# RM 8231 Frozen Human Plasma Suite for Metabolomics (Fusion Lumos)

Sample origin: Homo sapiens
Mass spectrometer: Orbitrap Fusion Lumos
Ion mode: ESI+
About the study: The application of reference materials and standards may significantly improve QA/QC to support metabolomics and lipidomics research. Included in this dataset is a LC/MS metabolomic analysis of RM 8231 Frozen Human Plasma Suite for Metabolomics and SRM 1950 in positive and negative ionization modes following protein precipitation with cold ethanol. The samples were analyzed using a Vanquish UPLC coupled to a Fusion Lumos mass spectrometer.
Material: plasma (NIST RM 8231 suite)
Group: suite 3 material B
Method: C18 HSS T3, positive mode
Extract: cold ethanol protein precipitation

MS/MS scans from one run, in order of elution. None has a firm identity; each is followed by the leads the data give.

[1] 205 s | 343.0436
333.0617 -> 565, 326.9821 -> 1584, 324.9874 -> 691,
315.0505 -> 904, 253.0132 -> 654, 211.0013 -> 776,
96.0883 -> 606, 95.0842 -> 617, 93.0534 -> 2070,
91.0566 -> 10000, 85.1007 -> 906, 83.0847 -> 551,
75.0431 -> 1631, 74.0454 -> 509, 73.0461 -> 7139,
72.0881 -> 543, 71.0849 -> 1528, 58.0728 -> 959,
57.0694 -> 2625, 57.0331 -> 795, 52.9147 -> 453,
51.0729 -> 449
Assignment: By mass alone: 93.0534 C3H9O3+, 85.1007 C6H13+, 83.0847 C6H11+, 75.0431 C3H7O2+, 71.0849 C5H11+, 57.0694 C4H9+, 57.0331 C3H5O+.

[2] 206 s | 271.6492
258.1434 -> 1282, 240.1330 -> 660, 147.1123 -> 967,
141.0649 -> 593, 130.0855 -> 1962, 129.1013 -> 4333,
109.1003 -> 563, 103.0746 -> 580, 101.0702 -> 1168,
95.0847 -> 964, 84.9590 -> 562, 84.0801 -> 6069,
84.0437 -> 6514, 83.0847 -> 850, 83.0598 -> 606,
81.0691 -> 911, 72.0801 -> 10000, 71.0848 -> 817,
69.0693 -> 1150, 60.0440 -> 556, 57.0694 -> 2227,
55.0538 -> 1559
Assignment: By mass alone: 71.0848 C5H11+, 69.0693 C5H9+, 60.0440 C2H6NO+, 57.0694 C4H9+, 55.0538 C4H7+.

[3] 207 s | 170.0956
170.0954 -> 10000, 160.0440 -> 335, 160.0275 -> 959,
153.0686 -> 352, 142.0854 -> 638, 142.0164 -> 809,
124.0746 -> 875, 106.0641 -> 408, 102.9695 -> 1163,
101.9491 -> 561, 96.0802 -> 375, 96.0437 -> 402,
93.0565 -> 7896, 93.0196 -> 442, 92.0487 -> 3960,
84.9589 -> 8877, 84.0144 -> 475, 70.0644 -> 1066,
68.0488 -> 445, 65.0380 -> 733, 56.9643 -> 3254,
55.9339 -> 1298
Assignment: Composition C12H12N+; not identified further.

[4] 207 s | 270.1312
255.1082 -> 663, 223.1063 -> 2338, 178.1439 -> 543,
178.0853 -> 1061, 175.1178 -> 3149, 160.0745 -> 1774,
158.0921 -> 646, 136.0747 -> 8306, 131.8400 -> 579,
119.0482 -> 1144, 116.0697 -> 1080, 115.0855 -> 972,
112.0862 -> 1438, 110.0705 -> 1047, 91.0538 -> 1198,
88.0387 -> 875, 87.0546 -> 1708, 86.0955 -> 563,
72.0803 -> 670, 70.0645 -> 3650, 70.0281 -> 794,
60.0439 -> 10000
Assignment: Tentative formulas, best first: C7H21N5O4P+, score 0.10. By mass alone: 136.0747 C8H10NO+, 116.0697 C5H10NO2+, 112.0862 C5H10N3+, 110.0705 C5H8N3+, 91.0538 C7H7+, 87.0546 C3H7N2O+, 70.0645 C4H8N+, 60.0439 C2H6NO+.

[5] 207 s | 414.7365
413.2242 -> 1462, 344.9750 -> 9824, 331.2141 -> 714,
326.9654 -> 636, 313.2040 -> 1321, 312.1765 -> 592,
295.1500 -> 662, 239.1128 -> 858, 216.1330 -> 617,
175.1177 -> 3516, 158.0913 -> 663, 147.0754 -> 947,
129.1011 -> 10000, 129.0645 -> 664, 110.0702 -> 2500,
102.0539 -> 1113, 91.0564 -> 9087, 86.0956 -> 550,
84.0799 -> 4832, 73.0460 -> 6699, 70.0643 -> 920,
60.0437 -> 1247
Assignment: By mass alone: 147.0754 C5H11N2O3+, 129.1011 C6H13N2O+, 129.0645 C5H9N2O2+, 110.0702 C5H8N3+, 102.0539 C4H8NO2+, 84.0799 C5H10N+, 70.0643 C4H8N+, 60.0437 C2H6NO+.

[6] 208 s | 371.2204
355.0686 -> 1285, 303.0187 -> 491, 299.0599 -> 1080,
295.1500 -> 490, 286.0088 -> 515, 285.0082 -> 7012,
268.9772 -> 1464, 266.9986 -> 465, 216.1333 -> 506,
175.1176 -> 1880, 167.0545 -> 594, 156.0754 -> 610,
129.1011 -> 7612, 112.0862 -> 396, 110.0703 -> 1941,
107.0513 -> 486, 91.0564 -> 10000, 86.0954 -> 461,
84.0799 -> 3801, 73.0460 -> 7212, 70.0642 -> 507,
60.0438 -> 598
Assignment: Reads as metal adduct ion.

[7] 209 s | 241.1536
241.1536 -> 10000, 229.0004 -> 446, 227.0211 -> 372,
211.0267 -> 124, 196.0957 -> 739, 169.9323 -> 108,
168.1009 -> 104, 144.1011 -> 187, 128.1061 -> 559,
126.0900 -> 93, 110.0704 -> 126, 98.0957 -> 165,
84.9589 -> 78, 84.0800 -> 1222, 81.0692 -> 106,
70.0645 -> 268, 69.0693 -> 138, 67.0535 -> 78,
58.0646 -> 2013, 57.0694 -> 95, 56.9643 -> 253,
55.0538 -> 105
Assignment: Tentatively Ethamivan, CCN(CC)C(=O)c1ccc(O)c(OC)c1 (C12H17NO3, [M+NH4]+).
Candidates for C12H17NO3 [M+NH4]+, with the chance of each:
Ethamivan, CCN(CC)C(=O)c1ccc(O)c(OC)c1 0.58
none of these 0.42

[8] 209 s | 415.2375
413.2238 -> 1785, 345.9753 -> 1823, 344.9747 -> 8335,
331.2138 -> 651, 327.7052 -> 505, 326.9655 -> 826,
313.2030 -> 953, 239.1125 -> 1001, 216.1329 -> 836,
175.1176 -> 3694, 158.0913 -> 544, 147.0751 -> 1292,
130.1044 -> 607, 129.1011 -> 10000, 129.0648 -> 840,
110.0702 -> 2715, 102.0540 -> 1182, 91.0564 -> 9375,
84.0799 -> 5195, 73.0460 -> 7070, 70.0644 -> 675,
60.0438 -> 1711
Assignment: By mass alone: 147.0751 C5H11N2O3+, 129.1011 C6H13N2O+, 129.0648 C5H9N2O2+, 110.0702 C5H8N3+, 102.0540 C4H8NO2+, 84.0799 C5H10N+, 70.0644 C4H8N+, 60.0438 C2H6NO+.

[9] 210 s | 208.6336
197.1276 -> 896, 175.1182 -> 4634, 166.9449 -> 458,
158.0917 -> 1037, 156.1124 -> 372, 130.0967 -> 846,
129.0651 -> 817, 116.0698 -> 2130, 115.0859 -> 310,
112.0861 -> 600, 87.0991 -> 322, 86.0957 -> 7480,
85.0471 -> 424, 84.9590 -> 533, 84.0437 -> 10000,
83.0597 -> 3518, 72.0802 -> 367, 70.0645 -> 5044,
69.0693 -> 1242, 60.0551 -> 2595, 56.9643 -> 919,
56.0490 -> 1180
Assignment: Unassigned.

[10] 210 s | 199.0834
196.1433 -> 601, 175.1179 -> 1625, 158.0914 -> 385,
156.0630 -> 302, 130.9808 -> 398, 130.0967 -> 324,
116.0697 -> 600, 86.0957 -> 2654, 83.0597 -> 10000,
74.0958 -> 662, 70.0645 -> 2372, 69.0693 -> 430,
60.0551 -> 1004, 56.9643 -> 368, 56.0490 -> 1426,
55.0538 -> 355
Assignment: Likely cotinine, CN1C(=O)CCC1c1cccnc1 (C10H12N2O, [M+Na]+). Class: Pyridines and derivatives. This ion alone may not settle the call.

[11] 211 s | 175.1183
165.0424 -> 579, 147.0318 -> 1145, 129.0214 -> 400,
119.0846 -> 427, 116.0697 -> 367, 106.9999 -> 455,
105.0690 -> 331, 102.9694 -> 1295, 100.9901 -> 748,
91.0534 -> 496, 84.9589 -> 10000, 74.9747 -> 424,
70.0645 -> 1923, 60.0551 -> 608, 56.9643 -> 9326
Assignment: Ion formula probably C6H15N4O2+. This spectrum alone may not be enough to confirm it. Some main peaks are unassigned, so the spectrum may be mixed.

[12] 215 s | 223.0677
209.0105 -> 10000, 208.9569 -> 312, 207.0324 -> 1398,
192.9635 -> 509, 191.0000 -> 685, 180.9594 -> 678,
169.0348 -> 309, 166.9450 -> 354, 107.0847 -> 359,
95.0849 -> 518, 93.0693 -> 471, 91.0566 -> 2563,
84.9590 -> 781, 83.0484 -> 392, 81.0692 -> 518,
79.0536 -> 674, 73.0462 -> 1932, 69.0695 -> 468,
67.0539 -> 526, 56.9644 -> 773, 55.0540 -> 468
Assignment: Composition C8H12N2NaO4+; not identified further. This ion alone may not settle the call. Some main peaks are unassigned, so the spectrum may be mixed.

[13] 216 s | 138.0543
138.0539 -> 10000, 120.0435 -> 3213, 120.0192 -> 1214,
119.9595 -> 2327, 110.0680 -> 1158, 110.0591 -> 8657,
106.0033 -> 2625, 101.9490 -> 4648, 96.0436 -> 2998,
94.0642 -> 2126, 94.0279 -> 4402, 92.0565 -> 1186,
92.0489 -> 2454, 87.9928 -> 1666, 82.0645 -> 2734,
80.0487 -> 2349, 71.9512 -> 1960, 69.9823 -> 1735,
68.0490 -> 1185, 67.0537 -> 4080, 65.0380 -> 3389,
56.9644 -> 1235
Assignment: [M+H-H2O]+ of C7H9NO3; a weak lead is 1-(2-hydroxyethyl)pyrrole-2-carboxylic acid, O=C(O)c1cccn1CCO or something close to it.
Candidates, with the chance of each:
1-(2-hydroxyethyl)pyrrole-2-carboxylic acid, O=C(O)c1cccn1CCO as [M+H-H2O]+ 0.27
4,5-dihydro-1H-pyrano[3,4-b]pyrrol-7-one, O=C1OCCc2cc[nH]c21 as [M+H]+ 0.03
none of these 0.70

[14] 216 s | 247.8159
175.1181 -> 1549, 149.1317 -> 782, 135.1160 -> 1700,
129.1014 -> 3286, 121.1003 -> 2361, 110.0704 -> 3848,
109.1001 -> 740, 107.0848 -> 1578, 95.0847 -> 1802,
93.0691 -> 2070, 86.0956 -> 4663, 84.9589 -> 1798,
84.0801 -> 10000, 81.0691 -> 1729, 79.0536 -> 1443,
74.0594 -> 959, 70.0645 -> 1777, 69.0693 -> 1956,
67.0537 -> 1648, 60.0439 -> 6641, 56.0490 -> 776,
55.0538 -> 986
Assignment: Unknown.

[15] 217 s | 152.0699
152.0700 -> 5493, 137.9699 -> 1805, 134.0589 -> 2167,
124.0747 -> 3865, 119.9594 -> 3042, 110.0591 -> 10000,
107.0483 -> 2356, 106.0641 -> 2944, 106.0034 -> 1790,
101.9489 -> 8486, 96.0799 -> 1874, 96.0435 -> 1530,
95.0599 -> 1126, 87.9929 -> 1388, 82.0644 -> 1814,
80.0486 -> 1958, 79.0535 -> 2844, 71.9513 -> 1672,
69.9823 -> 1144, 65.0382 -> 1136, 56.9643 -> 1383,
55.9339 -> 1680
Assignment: Precursor loses CO to 124.0747, C2H2O to 110.0591, CH3NO to 107.0483, CH2O2 to 106.0641. By mass alone: 124.0747 C7H10NO+, 110.0591 C6H8NO+, 107.0483 C7H7O+, 106.0641 C7H8N+, 96.0799 C6H10N+, 82.0644 C5H8N+, 80.0486 C5H6N+, 79.0535 C6H7+.

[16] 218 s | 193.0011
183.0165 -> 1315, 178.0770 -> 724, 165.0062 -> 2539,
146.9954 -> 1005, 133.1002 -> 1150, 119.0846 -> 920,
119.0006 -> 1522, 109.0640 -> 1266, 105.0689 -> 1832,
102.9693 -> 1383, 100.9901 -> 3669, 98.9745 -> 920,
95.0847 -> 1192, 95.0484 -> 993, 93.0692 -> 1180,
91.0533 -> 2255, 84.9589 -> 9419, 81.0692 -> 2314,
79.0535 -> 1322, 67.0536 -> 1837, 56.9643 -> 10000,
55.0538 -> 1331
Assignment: Probably not a sample metabolite as such: calcium adduct ion, CaC4H9O6+.

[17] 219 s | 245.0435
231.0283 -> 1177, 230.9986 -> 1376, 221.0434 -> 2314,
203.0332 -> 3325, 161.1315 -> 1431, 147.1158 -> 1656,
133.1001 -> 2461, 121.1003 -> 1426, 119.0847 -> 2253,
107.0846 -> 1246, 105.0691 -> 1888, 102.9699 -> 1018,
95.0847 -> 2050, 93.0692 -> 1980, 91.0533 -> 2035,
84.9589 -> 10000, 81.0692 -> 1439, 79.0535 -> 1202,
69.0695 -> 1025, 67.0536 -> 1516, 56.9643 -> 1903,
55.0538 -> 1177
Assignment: Precursor loses C2H2O to 203.0332. By mass alone: 91.0533 C7H7+, 55.0538 C4H7+.

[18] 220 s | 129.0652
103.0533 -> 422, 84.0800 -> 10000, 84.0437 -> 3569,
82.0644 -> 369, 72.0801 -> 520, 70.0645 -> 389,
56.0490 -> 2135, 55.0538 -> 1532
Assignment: Ion formula probably C5H9N2O2+. Some main peaks are unassigned, so the spectrum may be mixed.

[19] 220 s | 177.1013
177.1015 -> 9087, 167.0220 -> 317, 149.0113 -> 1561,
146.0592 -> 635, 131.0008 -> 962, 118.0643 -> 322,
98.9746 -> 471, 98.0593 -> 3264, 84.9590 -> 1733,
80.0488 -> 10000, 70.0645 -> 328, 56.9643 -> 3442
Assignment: Likely cotinine, CN1C(=O)CCC1c1cccnc1 (C10H12N2O, [M+H]+).
Candidates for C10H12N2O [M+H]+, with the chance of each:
cotinine, CN1C(=O)CCC1c1cccnc1 0.87
none of these 0.13

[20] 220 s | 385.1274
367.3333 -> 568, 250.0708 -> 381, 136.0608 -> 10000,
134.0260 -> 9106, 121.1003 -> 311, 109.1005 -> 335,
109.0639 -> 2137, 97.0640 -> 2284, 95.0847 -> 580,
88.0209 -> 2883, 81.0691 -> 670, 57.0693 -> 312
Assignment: Likely S-adenosylhomocysteine, Nc1ncnc2c1ncn2C1OC(CSCCC(N)C(=O)O)C(O)C1O (C14H20N6O5S, [M+H]+). Class: 5'-deoxyribonucleosides.
Candidates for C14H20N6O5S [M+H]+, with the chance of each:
S-adenosylhomocysteine, Nc1ncnc2c1ncn2C1OC(CSCCC(N)C(=O)O)C(O)C1O 0.89
none of these 0.11

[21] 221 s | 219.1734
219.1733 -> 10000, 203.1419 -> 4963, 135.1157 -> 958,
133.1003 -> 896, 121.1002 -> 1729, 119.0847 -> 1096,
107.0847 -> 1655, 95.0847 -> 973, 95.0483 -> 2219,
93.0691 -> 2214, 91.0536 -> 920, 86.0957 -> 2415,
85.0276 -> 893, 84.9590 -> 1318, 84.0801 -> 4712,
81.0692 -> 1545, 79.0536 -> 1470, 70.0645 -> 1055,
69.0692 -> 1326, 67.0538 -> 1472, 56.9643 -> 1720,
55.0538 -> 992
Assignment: By mass alone: 121.1002 C9H13+, 107.0847 C8H11+, 95.0483 C6H7O+, 93.0691 C7H9+, 81.0692 C6H9+, 79.0536 C6H7+, 69.0692 C5H9+, 67.0538 C5H7+.

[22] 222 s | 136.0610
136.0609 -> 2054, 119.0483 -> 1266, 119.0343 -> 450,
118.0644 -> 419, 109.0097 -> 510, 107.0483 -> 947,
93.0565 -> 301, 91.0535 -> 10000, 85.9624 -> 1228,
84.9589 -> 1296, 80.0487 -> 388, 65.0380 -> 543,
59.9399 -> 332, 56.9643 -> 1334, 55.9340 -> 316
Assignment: Composition C5H6N5+; not identified further. Some main peaks are unassigned, so the spectrum may be mixed.
